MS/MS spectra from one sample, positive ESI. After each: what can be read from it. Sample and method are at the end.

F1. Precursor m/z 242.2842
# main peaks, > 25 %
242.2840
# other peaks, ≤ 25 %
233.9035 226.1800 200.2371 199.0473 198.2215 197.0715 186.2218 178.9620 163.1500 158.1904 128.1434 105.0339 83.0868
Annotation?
The ion is C16H36N+. A better scan would help confirm this. Observed at 393 s.

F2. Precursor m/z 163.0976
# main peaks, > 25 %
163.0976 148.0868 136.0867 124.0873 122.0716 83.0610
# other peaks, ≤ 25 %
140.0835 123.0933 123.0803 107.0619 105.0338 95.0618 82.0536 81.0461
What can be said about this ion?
The ion is C8H11N4+. A better scan would help confirm this. Observed at 397 s.
Peaks: 83.0610: C4H7N2+; 122.0716: C6H8N3+; 123.0803: C6H9N3+•; 124.0873: C6H10N3+; 136.0867: C7H10N3+; 163.0976: C8H11N4+ precursor

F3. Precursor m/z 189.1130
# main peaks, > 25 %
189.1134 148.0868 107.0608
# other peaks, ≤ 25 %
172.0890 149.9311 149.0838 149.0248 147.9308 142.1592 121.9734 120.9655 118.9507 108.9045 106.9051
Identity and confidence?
The ion is C10H13N4+. A better scan would help confirm this. Observed at 400 s.
Peaks: 107.0608: C6H7N2+; 148.0868: C8H10N3+; 189.1134: C10H13N4+ precursor

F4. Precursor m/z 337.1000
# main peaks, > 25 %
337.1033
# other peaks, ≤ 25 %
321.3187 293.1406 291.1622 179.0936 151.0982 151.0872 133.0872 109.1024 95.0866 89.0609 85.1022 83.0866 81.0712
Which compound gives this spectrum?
Fragments with one fitting formula: 151.0872 C8H11N2O+. No confident formula. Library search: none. Observed at 401 s.

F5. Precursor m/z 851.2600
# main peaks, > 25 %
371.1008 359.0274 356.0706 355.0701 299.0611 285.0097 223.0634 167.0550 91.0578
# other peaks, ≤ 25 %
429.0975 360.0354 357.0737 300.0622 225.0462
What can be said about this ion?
Likely siloxane background ion. Observed at 403 s.

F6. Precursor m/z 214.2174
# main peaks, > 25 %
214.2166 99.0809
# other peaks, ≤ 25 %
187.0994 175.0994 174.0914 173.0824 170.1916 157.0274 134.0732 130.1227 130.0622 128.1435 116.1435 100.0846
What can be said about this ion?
Best ion formula, uncertain: C13H28NO+. A better scan would help confirm this. Observed at 404 s.
Peaks: 99.0809: C6H11O+; 116.1435: C7H18N+; 128.1435: C8H18N+; 130.1227: C7H16NO+; 170.1916: C11H24N+; 214.2166: C13H28NO+ precursor

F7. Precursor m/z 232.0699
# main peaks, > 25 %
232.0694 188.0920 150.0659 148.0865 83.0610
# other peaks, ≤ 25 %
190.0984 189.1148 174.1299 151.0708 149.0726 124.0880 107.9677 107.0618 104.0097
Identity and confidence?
Fragments with one fitting formula: 148.0865 C8H10N3+, 83.0610 C4H7N2+. No confident formula. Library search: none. Observed at 412 s.

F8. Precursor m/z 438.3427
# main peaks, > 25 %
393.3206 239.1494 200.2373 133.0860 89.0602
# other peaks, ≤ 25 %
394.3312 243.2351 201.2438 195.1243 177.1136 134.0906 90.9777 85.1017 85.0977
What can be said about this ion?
Best ion formula, uncertain: C22H48NO7+. The call may need more than this one scan. Observed at 413 s.
Peaks: 85.1017: C6H13+; 89.0602: C4H9O2+; 133.0860: C6H13O3+; 200.2373: C13H30N+; 239.1494: C10H23O6+; 393.3206: C21H45O6+

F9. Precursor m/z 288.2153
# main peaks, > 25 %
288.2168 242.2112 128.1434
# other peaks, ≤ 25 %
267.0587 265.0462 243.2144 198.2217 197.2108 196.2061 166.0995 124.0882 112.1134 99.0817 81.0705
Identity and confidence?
Best ion formula, uncertain: C15H30NO4+. Observed at 417 s.
Peaks: 81.0705: C6H9+; 128.1434: C8H18N+; 196.2061: C13H26N+; 198.2217: C13H28N+; 242.2112: C14H28NO2+; 288.2168: C15H30NO4+ precursor

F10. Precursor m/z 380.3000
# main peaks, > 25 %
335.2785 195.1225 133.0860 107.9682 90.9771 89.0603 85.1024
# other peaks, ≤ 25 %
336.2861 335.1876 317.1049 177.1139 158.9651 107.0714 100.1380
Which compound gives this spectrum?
Precursor loses CH3NO to 335.2785. Ranked ion formulas (unconfirmed): C19H42NO6+ (41% of fragment height). Top candidate: [M+NH4]+ of C19H38O6. Assuming C19H42NO6+: fragment formulas: 335.2785 C18H39O5+, 195.1225 C8H19O5+, 133.0860 C6H13O3+, 107.0714 C4H11O3+, 89.0603 C4H9O2+. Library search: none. Observed at 420 s.

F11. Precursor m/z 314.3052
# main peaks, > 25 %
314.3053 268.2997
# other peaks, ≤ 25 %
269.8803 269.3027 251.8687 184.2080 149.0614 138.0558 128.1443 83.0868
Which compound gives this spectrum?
Precursor loses CH2O2 to 268.2997. Ranked ion formulas (unconfirmed): C19H40NO2+ (37% of fragment height). Top candidate: [M+H]+ of C19H39NO2. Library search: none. Observed at 423 s.

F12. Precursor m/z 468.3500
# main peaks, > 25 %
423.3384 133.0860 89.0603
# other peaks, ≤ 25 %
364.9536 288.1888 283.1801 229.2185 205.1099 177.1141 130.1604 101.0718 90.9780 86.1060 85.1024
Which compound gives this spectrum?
Fragments with one fitting formula: 101.0718 C4H9N2O+, 89.0603 C4H9O2+. Possible markers: 89.0603 (polyethylene glycol unit). No confident formula. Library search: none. Observed at 434 s.

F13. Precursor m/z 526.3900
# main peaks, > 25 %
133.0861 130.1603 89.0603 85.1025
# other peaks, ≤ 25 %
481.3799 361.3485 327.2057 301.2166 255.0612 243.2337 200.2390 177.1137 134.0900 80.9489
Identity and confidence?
Fragments with one fitting formula: 133.0861 C6H13O3+, 89.0603 C4H9O2+. Possible markers: 133.0861 (polyethylene glycol unit), 89.0603 (polyethylene glycol unit). No confident formula. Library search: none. Observed at 438 s.

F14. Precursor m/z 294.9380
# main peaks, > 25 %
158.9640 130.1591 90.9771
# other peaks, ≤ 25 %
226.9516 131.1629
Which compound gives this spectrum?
Likely inorganic or metal-containing ion. Observed at 451 s.

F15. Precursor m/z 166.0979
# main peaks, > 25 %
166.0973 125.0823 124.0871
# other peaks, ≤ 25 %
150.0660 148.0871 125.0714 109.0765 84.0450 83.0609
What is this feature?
Ion C8H12N3O+, likely [M+H]+ of C8H11N3O; structure open. Observed at 453 s.
Chance of each structure for C8H11N3O [M+H]+: N-(2,5-dimethylpyrimidin-4-yl)acetamide, CC(=O)Nc1nc(C)ncc1C (in silico) 9%; CC(=O)Nc1cnc(C)nc1C (in silico) 4%; CC(=O)Nc1nc(C)cnc1C (in silico) 4%; not listed 83%
Peaks: 83.0609: C4H7N2+; 124.0871: C6H10N3+; 125.0714: C6H9N2O+; 148.0871: C8H10N3+; 166.0973: C8H12N3O+ precursor

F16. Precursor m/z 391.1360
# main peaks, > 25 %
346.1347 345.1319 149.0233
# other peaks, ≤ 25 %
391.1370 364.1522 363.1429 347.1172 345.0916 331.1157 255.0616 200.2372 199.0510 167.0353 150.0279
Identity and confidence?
Precursor loses CO to 363.1429, CH2O2 to 345.1319, C2H4O2 to 331.1157. No confident formula. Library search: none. Observed at 455 s.

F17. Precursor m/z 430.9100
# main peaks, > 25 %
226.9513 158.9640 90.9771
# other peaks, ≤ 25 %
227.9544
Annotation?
Likely inorganic or metal-containing ion. Observed at 462 s.

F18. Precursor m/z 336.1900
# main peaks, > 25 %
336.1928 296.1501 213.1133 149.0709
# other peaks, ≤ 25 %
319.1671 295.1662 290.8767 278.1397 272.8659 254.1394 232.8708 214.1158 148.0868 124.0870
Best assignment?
Fragments with one fitting formula: 148.0868 C8H10N3+, 124.0870 C6H10N3+. No confident formula. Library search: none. Observed at 467 s.

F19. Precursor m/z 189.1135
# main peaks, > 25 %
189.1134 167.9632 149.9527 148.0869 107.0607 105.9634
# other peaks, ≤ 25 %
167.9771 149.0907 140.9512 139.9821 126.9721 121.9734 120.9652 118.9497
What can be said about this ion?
The ion is C10H13N4+. A better scan would help confirm this. Some main peaks are unassigned, so the spectrum may be mixed. Observed at 468 s.

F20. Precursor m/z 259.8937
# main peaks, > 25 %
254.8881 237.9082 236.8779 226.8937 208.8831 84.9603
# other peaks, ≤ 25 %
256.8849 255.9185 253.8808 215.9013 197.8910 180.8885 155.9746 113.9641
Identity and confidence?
Likely inorganic or metal-containing ion. Observed at 472 s.

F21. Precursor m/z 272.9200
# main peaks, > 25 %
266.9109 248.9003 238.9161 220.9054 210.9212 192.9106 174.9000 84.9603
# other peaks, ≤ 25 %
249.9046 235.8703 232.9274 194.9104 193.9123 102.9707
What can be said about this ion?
Likely inorganic or metal-containing ion. Observed at 472 s.

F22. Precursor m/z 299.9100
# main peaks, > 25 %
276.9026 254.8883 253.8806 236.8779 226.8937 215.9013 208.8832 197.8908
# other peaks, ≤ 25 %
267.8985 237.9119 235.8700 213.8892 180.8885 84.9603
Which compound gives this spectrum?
Likely inorganic or metal-containing ion. Observed at 473 s.

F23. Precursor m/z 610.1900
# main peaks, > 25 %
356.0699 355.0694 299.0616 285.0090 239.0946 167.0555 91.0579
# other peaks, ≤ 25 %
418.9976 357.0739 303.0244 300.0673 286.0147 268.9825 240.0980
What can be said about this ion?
Likely siloxane background ion. Observed at 478 s.

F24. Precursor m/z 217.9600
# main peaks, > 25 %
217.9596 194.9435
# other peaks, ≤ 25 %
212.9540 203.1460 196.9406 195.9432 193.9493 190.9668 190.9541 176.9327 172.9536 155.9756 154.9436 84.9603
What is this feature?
Likely inorganic or metal-containing ion. Observed at 488 s.

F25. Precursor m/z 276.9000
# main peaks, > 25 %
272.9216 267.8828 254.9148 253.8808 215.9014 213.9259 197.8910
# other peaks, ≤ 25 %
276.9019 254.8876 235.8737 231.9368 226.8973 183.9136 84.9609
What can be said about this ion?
Likely inorganic or metal-containing ion. Observed at 496 s.

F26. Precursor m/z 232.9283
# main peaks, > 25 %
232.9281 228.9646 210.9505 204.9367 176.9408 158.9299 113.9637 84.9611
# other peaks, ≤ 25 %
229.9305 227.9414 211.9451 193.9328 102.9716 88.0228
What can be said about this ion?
Likely inorganic or metal-containing ion. Observed at 498 s.

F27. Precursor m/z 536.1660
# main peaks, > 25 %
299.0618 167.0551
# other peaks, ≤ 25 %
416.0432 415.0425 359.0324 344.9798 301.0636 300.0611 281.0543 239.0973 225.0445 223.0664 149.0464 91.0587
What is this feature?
Likely siloxane background ion. Observed at 515 s.

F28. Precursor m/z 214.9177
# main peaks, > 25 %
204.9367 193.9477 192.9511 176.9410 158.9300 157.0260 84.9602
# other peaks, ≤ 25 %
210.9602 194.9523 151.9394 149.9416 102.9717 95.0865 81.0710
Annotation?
Likely inorganic or metal-containing ion. Observed at 526 s.

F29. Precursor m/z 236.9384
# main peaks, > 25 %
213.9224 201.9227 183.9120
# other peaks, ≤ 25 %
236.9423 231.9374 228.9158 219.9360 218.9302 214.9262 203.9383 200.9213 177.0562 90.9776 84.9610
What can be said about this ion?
Likely inorganic or metal-containing ion. Observed at 527 s.

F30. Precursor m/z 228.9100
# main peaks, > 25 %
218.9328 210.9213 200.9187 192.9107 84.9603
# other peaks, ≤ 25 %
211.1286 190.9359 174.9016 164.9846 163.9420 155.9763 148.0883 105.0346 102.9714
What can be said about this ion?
Likely inorganic or metal-containing ion. Observed at 538 s.

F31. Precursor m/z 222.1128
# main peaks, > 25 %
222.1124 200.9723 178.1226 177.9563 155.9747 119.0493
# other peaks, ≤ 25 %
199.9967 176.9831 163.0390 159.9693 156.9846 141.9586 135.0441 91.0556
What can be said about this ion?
The ion is C12H16NO3+. Observed at 540 s.

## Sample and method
Instrument: Q Exactive
Study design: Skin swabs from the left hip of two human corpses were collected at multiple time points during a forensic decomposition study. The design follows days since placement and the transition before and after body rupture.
Run type: blank
Title: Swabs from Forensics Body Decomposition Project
Keywords: Corpse, Swab, Decomposition
